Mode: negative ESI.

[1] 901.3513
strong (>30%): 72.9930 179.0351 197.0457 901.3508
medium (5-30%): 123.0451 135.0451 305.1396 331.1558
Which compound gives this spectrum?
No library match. No formula scored well. Low-mass fragments fit 123.0451 C7H7O2-, 72.9930 C2HO3-. Collision energy 27.5.

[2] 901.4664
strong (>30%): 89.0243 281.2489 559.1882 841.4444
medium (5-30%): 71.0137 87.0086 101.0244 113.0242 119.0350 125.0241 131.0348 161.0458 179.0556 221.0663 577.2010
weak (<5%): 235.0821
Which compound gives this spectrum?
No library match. No formula scored well. Mass differences fit C2H4O2 to 841.4444. Low-mass fragments fit 161.0458 C6H9O5-, 113.0242 C5H5O3-, 101.0244 C4H5O3-, 89.0243 C3H5O3-, 87.0086 C3H3O3-, 71.0137 C3H3O2-. Often a marker: 113.0242 (hexuronic acid or hexose fragment), 89.0243 (lactate); isomers are possible. Collision energy 27.5.

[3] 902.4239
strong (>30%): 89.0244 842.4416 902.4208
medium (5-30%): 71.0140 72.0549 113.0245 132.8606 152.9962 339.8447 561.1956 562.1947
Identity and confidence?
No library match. No formula scored well. Low-mass fragments fit 113.0245 C5H5O3-, 89.0244 C3H5O3-, 71.0140 C3H3O2-. Often a marker: 89.0244 (lactate); isomers are possible. Collision energy 27.5.

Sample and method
Source given for the study: Coptis chinensis
Acquired on: Q Exactive
Study: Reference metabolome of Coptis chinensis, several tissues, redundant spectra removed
